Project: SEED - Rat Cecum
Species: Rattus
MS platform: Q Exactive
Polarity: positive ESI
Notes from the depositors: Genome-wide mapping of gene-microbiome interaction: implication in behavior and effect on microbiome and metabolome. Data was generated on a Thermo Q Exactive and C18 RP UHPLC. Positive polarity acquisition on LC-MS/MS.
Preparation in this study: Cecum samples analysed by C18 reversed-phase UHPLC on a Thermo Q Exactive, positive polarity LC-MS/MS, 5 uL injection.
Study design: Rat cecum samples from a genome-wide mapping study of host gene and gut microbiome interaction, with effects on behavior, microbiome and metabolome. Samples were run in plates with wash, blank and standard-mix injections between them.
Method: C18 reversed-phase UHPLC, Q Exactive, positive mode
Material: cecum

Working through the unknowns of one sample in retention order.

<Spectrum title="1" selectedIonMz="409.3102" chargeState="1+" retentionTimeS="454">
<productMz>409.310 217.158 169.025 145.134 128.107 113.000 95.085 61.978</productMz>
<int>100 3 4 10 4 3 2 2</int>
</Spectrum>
Tentative composition C28H41O2+. A better scan would help confirm this.

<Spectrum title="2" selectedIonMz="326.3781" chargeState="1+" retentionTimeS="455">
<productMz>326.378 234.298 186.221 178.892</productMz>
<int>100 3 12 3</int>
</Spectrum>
Likely Didecyl-dimethylammonium, CCCCCCCCCC[N+](C)(C)CCCCCCCCCC or a close isomer (C22H48N, [M]+). Class: Organonitrogen compounds. Confidence 0.71.
Assigned peaks: 186.221: C12H28N+; 326.378: precursor
Structure candidates for C22H48N [M]+, most likely first: Didecyl-dimethylammonium, CCCCCCCCCC[N+](C)(C)CCCCCCCCCC 0.71; other 0.29

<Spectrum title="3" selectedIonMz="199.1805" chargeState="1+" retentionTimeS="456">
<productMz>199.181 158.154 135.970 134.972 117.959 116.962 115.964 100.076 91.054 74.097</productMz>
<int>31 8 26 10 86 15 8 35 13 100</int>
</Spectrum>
Likely formula C11H22N2O ([M+H]+, ion C11H23N2O+). Class: Organic carbonic acids and derivatives. Confidence 0.77.
Assigned peaks: 74.097: C4H12N+; 91.054: C7H7+; 100.076: C5H10NO+ (C6H13N lost); 158.154: C9H20NO+ (C2H3N lost); 199.181: precursor
Structure candidates for C11H22N2O [M+H]+, most likely first: 3-cyclohexyl-1,1-diethylurea, CCN(CC)C(=O)NC1CCCCC1 0.49; other 0.51

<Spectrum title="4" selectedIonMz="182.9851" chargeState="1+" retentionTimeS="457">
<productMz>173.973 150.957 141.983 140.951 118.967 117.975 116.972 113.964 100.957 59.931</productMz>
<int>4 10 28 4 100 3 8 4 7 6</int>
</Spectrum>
Reads as inorganic or metal-containing ion. Confidence 0.80.

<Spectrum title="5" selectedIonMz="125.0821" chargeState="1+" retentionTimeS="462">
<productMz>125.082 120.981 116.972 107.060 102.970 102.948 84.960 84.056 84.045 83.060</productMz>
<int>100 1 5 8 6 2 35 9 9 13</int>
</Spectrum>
Likely formula C5H8N4 ([M+H]+, ion C5H9N4+).

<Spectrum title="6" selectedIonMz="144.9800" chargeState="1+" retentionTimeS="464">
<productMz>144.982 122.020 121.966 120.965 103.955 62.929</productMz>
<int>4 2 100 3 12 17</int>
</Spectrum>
Reads as inorganic or metal-containing ion. A better scan would help confirm this. Confidence 0.78.

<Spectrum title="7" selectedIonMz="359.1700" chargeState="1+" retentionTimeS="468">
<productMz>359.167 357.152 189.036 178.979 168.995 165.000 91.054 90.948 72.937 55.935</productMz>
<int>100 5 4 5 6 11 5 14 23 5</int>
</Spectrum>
Reads as iron adduct ion (FeC17H35O2S+). Confidence 0.77.

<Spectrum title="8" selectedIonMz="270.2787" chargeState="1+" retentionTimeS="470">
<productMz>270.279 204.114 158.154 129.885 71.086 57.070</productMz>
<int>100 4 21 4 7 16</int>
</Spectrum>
Likely formula C17H35NO ([M+H]+, ion C17H36NO+). Confidence 0.75.
Assigned peaks: 57.070: C4H9+; 71.086: C5H11+; 158.154: C9H20NO+; 270.279: precursor
Structure candidates for C17H35NO [M+H]+, most likely first: 7-methyl-N-octyloctanamide, CCCCCCCCNC(=O)CCCCCC(C)C 0.25; Capsi-amide, CC(=O)NCCCCCCCCCCCCC(C)C 0.07; N-octylnonanamide, CCCCCCCCNC(=O)CCCCCCCC 0.06; other 0.62

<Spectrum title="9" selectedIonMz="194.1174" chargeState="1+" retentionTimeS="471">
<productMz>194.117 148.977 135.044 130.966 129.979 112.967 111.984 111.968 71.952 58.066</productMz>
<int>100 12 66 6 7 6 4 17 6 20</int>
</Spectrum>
Likely formula C11H16NO2 ([M]+, ion C11H16NO2+). Confidence 0.75.
Assigned peaks: 58.066: C3H8N+; 135.044: C8H7O2+ (C3H9N lost); 194.117: precursor
Structure candidates for C11H16NO2 [M]+, most likely first: (4-carboxyphenyl)methyl-trimethylazanium, C[N+](C)(C)Cc1ccc(C(=O)O)cc1 0.53; other 0.47

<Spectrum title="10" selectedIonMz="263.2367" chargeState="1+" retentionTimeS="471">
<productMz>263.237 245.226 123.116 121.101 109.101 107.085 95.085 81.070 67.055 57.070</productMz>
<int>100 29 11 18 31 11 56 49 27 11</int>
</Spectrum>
Composition C18H31O+; not identified further. Class: Fatty Acyls. Confidence 1.00.
Assigned peaks: 57.070: C4H9+; 67.055: C5H7+; 81.070: C6H9+; 95.085: C7H11+; 107.085: C8H11+; 109.101: C8H13+; 121.101: C9H13+; 123.116: C9H15+; 245.226: C18H29+ (H2O lost); 263.237: precursor

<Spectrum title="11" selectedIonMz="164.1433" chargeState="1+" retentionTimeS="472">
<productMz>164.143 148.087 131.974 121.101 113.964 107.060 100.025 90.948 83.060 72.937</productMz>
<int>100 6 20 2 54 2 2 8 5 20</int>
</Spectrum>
Reads as inorganic or metal-containing ion. Confidence 0.80.

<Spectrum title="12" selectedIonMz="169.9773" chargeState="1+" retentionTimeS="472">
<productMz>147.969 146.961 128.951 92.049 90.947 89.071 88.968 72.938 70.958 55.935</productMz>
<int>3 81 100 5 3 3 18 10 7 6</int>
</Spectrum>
Reads as inorganic or metal-containing ion. Confidence 0.80.

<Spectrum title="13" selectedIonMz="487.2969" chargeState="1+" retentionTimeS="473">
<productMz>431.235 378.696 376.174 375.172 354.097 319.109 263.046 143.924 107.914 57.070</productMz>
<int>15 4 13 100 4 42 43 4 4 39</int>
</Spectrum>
Tentatively CC(C)(C)c1cc2c(c(C(C)(C)C)c1)OP(=O)(O)Oc1c(cc(C(C)(C)C)cc1C(C)(C)C)C2 (C29H43O4P, [M+H]+). Class: Organic phosphoric acids and derivatives. Confidence 0.52.
Assigned peaks: 57.070: C4H9+; 263.046: C13H12O4P+; 319.109: C17H20O4P+; 375.172: C21H28O4P+; 431.235: C25H36O4P+ (C4H8 lost)
Structure candidates for C29H43O4P [M+H]+, most likely first: CC(C)(C)c1cc2c(c(C(C)(C)C)c1)OP(=O)(O)Oc1c(cc(C(C)(C)C)cc1C(C)(C)C)C2 0.52; CC(C)(C)c1ccc2c(C(C)(C)C)c1Cc1c(C(C)(C)C)ccc(c1C(C)(C)C)OP(=O)(O)O2 0.04; COP1(=O)Oc2c(cc(C(C)(C)C)cc2C(C)(C)C)-c2cc(C(C)(C)C)cc(C(C)(C)C)c2O1 0.04; CC(C)(C)c1cc2c(c(C(C)(C)C)c1)Cc1c(cc(C(C)(C)C)cc1C(C)(C)C)OP(=O)(O)O2 0.04; other 0.36

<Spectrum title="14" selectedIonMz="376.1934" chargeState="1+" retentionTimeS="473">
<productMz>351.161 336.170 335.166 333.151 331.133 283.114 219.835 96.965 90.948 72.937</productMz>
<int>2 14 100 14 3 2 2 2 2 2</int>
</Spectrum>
Tentative formulas, best first: C21H30NO3S+ (51% of fragment height).

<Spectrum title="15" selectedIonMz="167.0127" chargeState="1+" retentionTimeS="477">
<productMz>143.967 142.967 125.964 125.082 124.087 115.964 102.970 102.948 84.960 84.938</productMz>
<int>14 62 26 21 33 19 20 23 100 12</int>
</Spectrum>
Reads as inorganic or metal-containing ion. Confidence 0.80.

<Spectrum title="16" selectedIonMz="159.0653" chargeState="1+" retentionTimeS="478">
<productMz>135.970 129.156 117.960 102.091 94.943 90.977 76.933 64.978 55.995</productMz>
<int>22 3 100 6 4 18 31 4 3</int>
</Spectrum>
Reads as inorganic or metal-containing ion. Confidence 0.80.

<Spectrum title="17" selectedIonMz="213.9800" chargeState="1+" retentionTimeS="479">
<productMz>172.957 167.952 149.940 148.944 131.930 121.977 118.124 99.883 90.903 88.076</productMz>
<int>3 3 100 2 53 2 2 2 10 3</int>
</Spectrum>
Reads as inorganic or metal-containing ion. Confidence 0.80.

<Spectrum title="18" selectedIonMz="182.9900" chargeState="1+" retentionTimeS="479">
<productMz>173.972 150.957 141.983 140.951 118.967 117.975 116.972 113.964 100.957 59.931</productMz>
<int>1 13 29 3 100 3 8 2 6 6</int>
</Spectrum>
Reads as inorganic or metal-containing ion. Confidence 0.80.

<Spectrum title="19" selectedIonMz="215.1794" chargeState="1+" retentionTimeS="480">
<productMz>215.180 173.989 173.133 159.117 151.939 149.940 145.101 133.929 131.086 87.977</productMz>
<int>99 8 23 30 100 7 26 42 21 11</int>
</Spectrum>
Composition C16H23+; not identified further. A better scan would help confirm this.

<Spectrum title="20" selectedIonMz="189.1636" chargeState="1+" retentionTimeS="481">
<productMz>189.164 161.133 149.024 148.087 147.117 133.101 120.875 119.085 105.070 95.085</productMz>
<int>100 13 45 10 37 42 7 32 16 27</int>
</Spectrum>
Composition C14H21+; not identified further. Confidence 1.00.
Assigned peaks: 95.085: C7H11+ (C7H10 lost); 105.070: C8H9+ (C6H12 lost); 119.085: C9H11+ (C5H10 lost); 133.101: C10H13+ (C4H8 lost); 147.117: C11H15+ (C3H6 lost); 161.133: C12H17+ (C2H4 lost); 189.164: precursor

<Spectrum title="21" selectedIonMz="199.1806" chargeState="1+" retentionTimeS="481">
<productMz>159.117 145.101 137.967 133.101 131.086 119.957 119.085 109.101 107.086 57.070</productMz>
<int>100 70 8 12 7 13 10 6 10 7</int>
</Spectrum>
Tentative composition C11H23N2O+. A better scan would help confirm this. Some main peaks are unassigned, so the spectrum may be mixed.

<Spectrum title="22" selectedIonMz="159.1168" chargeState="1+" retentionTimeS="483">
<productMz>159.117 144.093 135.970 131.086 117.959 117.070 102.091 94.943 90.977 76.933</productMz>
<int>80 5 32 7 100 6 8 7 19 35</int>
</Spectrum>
Composition C12H15+; not identified further. May be an in-source fragment. Some main peaks are unassigned, so the spectrum may be mixed.

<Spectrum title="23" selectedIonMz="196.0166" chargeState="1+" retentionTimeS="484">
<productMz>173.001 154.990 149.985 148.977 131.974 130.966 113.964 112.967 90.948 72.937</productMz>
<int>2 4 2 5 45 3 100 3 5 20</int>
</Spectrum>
Reads as inorganic or metal-containing ion. Confidence 0.80.

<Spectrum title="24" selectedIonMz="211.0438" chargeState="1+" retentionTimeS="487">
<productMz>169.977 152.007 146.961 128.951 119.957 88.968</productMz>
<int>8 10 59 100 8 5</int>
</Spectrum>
Reads as inorganic or metal-containing ion. Confidence 0.80.

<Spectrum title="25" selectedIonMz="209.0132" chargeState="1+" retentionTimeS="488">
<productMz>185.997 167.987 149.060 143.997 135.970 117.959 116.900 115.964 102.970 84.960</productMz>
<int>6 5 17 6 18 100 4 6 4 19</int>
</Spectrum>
Reads as inorganic or metal-containing ion. Confidence 0.80.

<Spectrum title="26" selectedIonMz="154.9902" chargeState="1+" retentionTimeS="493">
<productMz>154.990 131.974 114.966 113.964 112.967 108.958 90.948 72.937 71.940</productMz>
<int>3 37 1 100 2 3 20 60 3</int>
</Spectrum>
Reads as inorganic or metal-containing ion. Confidence 0.80.

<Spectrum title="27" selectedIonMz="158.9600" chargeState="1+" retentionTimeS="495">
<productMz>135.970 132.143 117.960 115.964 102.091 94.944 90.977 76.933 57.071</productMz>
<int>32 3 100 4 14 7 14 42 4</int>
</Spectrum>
Reads as inorganic or metal-containing ion. Confidence 0.80.

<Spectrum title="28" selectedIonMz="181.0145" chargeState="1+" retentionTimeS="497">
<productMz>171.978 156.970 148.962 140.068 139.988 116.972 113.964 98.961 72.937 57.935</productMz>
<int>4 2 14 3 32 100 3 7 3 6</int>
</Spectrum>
Reads as inorganic or metal-containing ion. Confidence 0.80.

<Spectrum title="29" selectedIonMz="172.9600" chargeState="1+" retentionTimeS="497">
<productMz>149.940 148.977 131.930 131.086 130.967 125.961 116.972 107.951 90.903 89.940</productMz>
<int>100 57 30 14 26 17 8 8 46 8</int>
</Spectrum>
Reads as inorganic or metal-containing ion. Confidence 0.80.

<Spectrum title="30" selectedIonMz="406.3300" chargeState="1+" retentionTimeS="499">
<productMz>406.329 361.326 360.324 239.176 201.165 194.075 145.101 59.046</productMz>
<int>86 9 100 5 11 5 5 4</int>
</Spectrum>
Tentative composition C23H45NNaO3+. A better scan would help confirm this. Confidence 0.76.
Assigned peaks: 145.101: C11H13+; 201.165: C15H21+; 360.324: C22H43NNaO+ (CH2O2 lost); 406.329: precursor
Structure candidates for C23H45NO3 [M+Na]+, most likely first: 11-(dodecanoylamino)undecanoic acid, CCCCCCCCCCCC(=O)NCCCCCCCCCCC(=O)O 0.05; Serinolamide A, CCCCCCCCCCCCCC=CCCC(=O)N(C)C(CO)COC 0.03; other 0.92

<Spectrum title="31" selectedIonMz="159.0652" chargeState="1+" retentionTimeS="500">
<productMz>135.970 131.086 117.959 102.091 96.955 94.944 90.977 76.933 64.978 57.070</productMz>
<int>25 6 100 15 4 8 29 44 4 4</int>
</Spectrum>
Reads as inorganic or metal-containing ion. Confidence 0.80.

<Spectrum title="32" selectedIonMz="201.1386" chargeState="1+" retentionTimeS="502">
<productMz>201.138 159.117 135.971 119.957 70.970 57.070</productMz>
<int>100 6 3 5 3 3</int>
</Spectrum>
Tentative composition C13H17N2+.

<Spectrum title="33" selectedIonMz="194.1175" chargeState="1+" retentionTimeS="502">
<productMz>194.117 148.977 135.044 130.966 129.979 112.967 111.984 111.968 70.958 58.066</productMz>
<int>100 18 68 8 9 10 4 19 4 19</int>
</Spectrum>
Likely formula C11H16NO2 ([M]+, ion C11H16NO2+). Confidence 0.75.
Assigned peaks: 58.066: C3H8N+; 135.044: C8H7O2+ (C3H9N lost); 194.117: precursor
Structure candidates for C11H16NO2 [M]+, most likely first: (4-carboxyphenyl)methyl-trimethylazanium, C[N+](C)(C)Cc1ccc(C(=O)O)cc1 0.53; other 0.47

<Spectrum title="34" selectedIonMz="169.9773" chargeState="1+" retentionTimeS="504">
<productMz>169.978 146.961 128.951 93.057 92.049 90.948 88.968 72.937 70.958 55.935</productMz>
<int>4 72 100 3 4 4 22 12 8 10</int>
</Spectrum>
Reads as inorganic or metal-containing ion. Confidence 0.80.
